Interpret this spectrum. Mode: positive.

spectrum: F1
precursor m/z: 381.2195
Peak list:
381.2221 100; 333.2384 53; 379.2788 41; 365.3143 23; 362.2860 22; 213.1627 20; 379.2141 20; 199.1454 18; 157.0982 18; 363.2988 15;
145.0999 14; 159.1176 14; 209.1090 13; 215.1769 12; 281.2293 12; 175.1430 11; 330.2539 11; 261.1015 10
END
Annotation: By mass alone: 145.0999 C11H13+. RT = 319 s

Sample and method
Source given for the study: animalia
Acquired on: maXis
Preparation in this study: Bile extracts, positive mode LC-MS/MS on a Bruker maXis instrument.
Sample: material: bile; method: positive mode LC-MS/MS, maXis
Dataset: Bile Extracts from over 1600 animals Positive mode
Keywords: Bile Acids, Animals, Bile Salts
MassIVE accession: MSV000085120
